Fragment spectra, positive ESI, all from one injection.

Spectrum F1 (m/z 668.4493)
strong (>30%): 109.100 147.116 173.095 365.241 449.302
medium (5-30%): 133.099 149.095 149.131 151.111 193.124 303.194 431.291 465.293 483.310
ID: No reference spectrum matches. No formula scored well. Small ions: 151.111 C10H15O+, 147.116 C11H15+, 109.100 C8H13+. Eluted at 14.2 min.

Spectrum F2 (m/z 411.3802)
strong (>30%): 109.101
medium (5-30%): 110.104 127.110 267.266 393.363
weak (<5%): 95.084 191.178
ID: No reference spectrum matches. Ranked ion formulas (unconfirmed): C26H51O3+ 0.37. Small ions: 109.101 C8H13+. Eluted at 14.3 min.

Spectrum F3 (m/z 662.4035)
strong (>30%): 313.177 [C20H25O3+] 315.192 [C20H27O3+] 662.400 [C40H56NO7+ (precursor)]
medium (5-30%): 177.052 295.168 [C20H23O2+] 296.174 297.183 [C20H25O2+] 314.185 [C20H26O3+•] 315.239 316.197 331.185 332.197 627.362 [C40H51O6+ (loss of H2O + NH3)] 628.364
ID: Best ion formula, uncertain: C40H56NO7+. Estimated probability 0.58. Eluted at 14.4 min.

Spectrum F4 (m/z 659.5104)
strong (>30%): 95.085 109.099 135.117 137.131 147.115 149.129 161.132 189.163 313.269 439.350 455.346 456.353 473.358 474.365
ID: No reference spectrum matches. No formula scored well. Small ions: 147.115 C11H15+, 137.131 C10H17+, 135.117 C10H15+, 95.085 C7H11+. Eluted at 14.5 min.

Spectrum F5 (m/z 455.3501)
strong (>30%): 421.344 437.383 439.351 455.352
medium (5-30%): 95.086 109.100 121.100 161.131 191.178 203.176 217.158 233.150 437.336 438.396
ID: The ion is C30H47O3+. Eluted at 14.5 min.

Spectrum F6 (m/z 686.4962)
strong (>30%): 109.100 [C8H13+] 193.123 [C12H17O2+] 313.270 441.365 467.366 [C26H52NaO5+]
medium (5-30%): 109.063 [C5H10NaO+] 131.087 135.118 137.093 [C7H14NaO+] 147.117 [C11H15+] 151.111 [C10H15O+] 165.125 [C9H18NaO+] 227.124 [C10H20NaO4+] 229.143 [C12H21O4+]
ID: Best ion formula, uncertain: C39H69NNaO7+. This ion alone may not settle the call. Estimated probability 0.65. Eluted at 14.5 min.

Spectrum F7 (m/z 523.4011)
strong (>30%): 267.158 [C15H23O4+] 505.388 [C31H53O5+ (loss of H2O)]
medium (5-30%): 157.105 175.109 193.125 268.165 313.268 489.360 506.397 [C31H54O5+•]
weak (<5%): 79.054 [C6H7+] 91.052 109.107 147.118 505.474
ID: Best ion formula, uncertain: C31H55O6+. Eluted at 14.5 min.

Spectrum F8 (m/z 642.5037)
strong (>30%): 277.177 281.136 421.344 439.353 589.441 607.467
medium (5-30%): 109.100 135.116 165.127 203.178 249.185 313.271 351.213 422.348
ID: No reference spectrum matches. No formula scored well. Precursor loses H2O + NH3 to 607.467. Small ions: 135.116 C10H15+, 109.100 C8H13+. Eluted at 14.6 min.

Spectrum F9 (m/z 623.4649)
strong (>30%): 151.111 [C10H15O+] 161.130 163.146 [C12H19+] 175.148 [C13H19+] 181.120 189.163 [C14H21+] 191.179 [C14H23+] 269.223 379.295 [C27H39O+] 397.307 [C27H41O2+] 421.344 [C30H45O+] 437.338 [C30H45O2+] 455.349 [C30H47O3+] 623.462 [C40H63O5+ (precursor)]
ID: Best ion formula, uncertain: C40H63O5+. Estimated probability 0.79. Eluted at 14.6 min.

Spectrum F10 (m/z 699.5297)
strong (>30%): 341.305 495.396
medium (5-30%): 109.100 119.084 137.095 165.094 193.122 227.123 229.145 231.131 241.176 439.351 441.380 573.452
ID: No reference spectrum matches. No formula scored well. Small ions: 109.100 C8H13+. Eluted at 14.6 min.

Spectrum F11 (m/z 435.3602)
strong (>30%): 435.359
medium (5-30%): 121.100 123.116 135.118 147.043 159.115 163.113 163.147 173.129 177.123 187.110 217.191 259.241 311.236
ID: Best ion formula, uncertain: C31H47O+. This ion alone may not settle the call. Eluted at 14.7 min.

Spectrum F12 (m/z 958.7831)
strong (>30%): 435.357 453.369 [C31H49O2+]
medium (5-30%): 436.363 454.372 471.381 [C31H51O3+] 488.407 [C31H54NO3+]
weak (<5%): 149.129 163.149 177.123 205.153 217.195 [C16H25+] 245.224 311.229 453.430
ID: Best ion formula, uncertain: C62H104NO6+. Eluted at 14.7 min.

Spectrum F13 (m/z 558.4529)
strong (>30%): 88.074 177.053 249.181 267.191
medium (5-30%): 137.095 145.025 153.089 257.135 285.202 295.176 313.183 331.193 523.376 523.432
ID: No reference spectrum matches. No formula scored well. Small ions: 88.074 C4H10NO+. Eluted at 14.7 min.

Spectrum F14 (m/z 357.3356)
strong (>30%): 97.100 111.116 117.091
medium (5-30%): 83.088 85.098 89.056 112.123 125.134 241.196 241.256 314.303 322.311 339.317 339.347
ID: Best ion formula, uncertain: C22H45O3+. Some main peaks are unassigned, so the spectrum may be mixed. Eluted at 14.7 min.

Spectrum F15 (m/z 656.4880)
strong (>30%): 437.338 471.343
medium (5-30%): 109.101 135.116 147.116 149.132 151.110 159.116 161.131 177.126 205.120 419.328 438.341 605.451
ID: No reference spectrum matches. No formula scored well. Small ions: 159.116 C12H15+, 147.116 C11H15+, 135.116 C10H15+, 109.101 C8H13+. Eluted at 14.7 min.

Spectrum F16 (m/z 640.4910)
strong (>30%): 109.100 159.114 419.327 [C30H43O+] 437.339 [C30H45O2+]
medium (5-30%): 107.084 135.117 [C10H15+] 149.132 151.111 [C10H15O+] 161.134 189.161 205.120 421.341 455.347 [C30H47O3+] 605.461
ID: Best ion formula, uncertain: C40H66NO5+. Estimated probability 0.79. Eluted at 14.8 min.

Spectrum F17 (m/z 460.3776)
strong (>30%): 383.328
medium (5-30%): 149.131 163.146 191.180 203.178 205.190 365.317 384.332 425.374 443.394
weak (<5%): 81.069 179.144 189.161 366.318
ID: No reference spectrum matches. Ranked ion formulas (unconfirmed): C29H50NO3+ 0.87. Top candidate: [M+H]+ of C29H49NO3. Under C29H50NO3+: main product ions: 383.328 C27H43O+, 365.317 C27H41+, 203.178 C15H23+, 81.069 C6H9+. Eluted at 14.8 min.

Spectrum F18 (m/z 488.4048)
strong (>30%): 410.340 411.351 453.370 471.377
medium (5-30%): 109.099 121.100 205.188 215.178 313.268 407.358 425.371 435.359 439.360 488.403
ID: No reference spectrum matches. No formula scored well. Precursor loses NH3 to 471.377. Eluted at 14.8 min.

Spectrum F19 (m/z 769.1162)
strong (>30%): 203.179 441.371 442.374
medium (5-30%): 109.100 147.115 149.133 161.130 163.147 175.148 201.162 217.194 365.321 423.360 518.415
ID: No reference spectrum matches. No formula scored well. Small ions: 163.147 C12H19+. Eluted at 14.9 min.

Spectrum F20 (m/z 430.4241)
strong (>30%): 81.070 [C6H9+] 83.085 [C6H11+] 95.085 [C7H11+] 97.100 [C7H13+] 109.100 [C8H13+] 111.116 [C8H15+] 123.116 [C9H15+] 125.131 [C9H17+] 137.133 151.146 361.380 379.390 411.361 412.363
ID: Best ion formula, uncertain: C26H56NO3+. Estimated probability 0.57. Eluted at 15.0 min.

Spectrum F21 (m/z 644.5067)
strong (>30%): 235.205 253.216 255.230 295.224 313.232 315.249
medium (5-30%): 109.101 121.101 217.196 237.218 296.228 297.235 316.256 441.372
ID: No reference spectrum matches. No formula scored well. Small ions: 109.101 C8H13+. Eluted at 15.0 min.

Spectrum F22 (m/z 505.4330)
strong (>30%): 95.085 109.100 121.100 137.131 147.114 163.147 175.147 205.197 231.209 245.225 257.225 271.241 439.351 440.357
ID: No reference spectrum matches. No formula scored well. Small ions: 163.147 C12H19+, 137.131 C10H17+, 109.100 C8H13+, 95.085 C7H11+. Eluted at 15.0 min.

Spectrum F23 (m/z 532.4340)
strong (>30%): 437.374 [C31H49O+ (loss of C2H9NO3)] 455.385 [C31H51O2+ (loss of C2H7NO2)] 497.397 [C33H53O3+ (loss of H2O + NH3)]
medium (5-30%): 95.083 121.100 123.115 161.132 177.163 [C13H21+] 217.192 265.178 [C16H25O3+] 301.247 438.381 479.383 498.401
ID: Ion C33H58NO4+, likely [M+NH4]+ of C33H54O4; structure open. Estimated probability 0.74. Eluted at 15.0 min.

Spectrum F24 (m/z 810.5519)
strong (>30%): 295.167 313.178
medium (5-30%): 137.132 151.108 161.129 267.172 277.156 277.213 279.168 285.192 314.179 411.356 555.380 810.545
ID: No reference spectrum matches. No formula scored well. Small ions: 137.132 C10H17+. Eluted at 15.1 min.

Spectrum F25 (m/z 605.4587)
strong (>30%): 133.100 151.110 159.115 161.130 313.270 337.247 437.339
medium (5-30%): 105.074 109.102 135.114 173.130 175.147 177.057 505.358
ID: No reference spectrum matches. No formula scored well. Small ions: 159.115 C12H15+. Eluted at 15.1 min.

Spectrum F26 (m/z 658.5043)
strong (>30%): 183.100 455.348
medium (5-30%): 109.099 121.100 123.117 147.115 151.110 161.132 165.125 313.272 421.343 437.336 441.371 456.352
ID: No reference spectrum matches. No formula scored well. Small ions: 123.117 C9H15+. Eluted at 15.2 min.

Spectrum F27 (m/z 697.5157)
strong (>30%): 95.047 143.094 147.043 [C9H7O2+] 147.114 149.138 177.159 [C8H21N2O2+] 179.068 195.096 [C6H15N2O5+] 223.135 [C16H17N+•] 223.169 [C14H23O2+] 241.177 257.186 [C13H25N2O3+] 341.303 [C21H41O3+] 423.324 [C29H43O2+]
ID: Best ion formula, uncertain: C42H69N2O6+. This ion alone may not settle the call. Estimated probability 0.56. Eluted at 15.2 min.

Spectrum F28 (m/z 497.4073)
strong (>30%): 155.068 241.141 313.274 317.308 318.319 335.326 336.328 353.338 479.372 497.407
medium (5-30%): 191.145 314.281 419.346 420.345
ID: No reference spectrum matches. No formula scored well. Eluted at 15.3 min.

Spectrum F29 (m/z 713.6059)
strong (>30%): 235.203 [C16H27O+] 253.214 [C16H29O2+] 271.225 [C16H31O3+] 289.235 [C16H33O4+] 425.373 [C30H49O+]
medium (5-30%): 97.101 [C7H13+] 111.115 135.116 [C10H15+] 137.131 [C10H17+] 217.193 [C16H25+] 254.218 272.226 407.362 426.375
ID: Best ion formula, uncertain: C46H81O5+. Estimated probability 0.83. Eluted at 15.3 min.

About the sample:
Organism or sample type: Euphorbia myrsinites
Mass spectrometer: Maxis II q-TOF
Preparation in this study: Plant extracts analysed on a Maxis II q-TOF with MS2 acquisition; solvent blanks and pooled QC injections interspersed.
Dataset: Various plant parts
